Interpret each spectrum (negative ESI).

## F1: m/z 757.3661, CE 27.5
59.0138 12 C2H3O2-
71.0138 11 C3H3O2-
89.0245 10 C3H5O3-
101.0242 16 C4H5O3-
113.0244 6 C5H5O3-
115.0397 4 C5H7O3-
119.0347 5 C4H7O4-
221.0672 5 C8H13O7-
275.2039 12
317.2123 14 C20H29O3-
335.2233 30 C20H31O4-
497.2773 30 C26H41O9-
659.3294 54 C32H51O14- loss of C5H6O2
757.3659 100 C37H57O16- precursor
Interpretation: Ion formula probably C37H57O16-.

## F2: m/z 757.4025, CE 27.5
150.0686 37 C9H10O2-•
163.0765 4
179.1078 22 C11H15O2-
329.2336 14 C18H33O5-
448.3199 13 C27H44O5-•
463.3442 22 C28H47O5-
490.3305 7
491.3407 6
508.3393 6
509.3486 47 C29H49O7-
713.4128 100 C37H61O13- loss of CO2
Interpretation: Ion formula probably C38H61O15-.

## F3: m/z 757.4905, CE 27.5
75.0087 4
271.2074 3
277.2177 2
299.2016 5 C20H27O2-
317.2126 100 C20H29O3-
Interpretation: Ion formula probably C44H69O10-.

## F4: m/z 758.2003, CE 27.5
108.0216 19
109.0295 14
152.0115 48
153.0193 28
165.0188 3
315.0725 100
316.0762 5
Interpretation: Candidate ion formulas, none certain: C28H40NO23- (score 0.63, explains 100%). The first would be C28H41NO23 as [M-H]-. Assuming C28H40NO23-: fragment formulas: 315.0725 C13H15O9-, 153.0193 C7H5O4-, 109.0295 C6H5O2-. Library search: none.

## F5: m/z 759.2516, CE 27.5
113.0240 5 C5H5O3-
133.0295 66 C8H5O2-
134.0375 17 C8H6O2-•
135.0453 69 C8H7O2-
149.0245 6 C8H5O3-
161.0244 46 C9H5O3-
177.0193 17 C9H5O4-
178.0277 14 C9H6O4-•
179.0352 100 C9H7O4-
233.0452 5 C12H9O5-
561.1624 28 C27H29O13-
563.1754 37 C27H31O13-
617.1843 6
759.2527 89 C37H43O17- precursor
Interpretation: Likely formula C37H44O17 ([M-H]-, ion C37H43O17-).

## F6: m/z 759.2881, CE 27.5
59.0138 40 C2H3O2-
71.0139 17 C3H3O2-
89.0244 22 C3H5O3-
101.0245 15 C4H5O3-
149.0244 14 C8H5O3-
150.0321 16 C8H6O3-•
164.0479 19 C9H8O3-•
165.0556 23 C9H9O3-
190.0273 32 C10H6O4-•
191.0356 10 C10H7O4-
205.0509 46 C11H9O4-
368.1266 10 C21H20O6-•
531.2009 10 C31H31O8-
759.2879 100 C38H47O16- precursor
Interpretation: Ion formula probably C38H47O16-.

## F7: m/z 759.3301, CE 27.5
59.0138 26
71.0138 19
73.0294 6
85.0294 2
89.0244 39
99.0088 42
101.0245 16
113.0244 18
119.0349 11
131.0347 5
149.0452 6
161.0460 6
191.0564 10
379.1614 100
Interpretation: The ion at 379.1614 would be the monomer if this is a proton-bound dimer. Low-mass fragments fit 161.0460 C6H9O5-, 113.0244 C5H5O3-, 101.0245 C4H5O3-, 99.0088 C4H3O3-, 89.0244 C3H5O3-, 73.0294 C3H5O2-, 71.0138 C3H3O2-, 59.0138 C2H3O2-. Candidate ion formulas, none certain: C43H52O10P- (score 0.38, explains 95%); C33H51N4O16- (score 0.10, explains 97%). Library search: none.

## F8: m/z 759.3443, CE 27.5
59.0137 3
87.0087 5 C3H3O3-
89.0243 3
93.0345 21 C6H5O-
111.0449 5 C6H7O2-
173.0457 11 C7H9O5-
191.0562 100 C7H11O6-
192.0599 4
193.0484 5
367.1037 58 C17H19O9-
369.1081 4
Interpretation: Ion formula probably C36H55O17-.

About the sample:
Species named by the depositors: Coptis chinensis
MS platform: Q Exactive
Study: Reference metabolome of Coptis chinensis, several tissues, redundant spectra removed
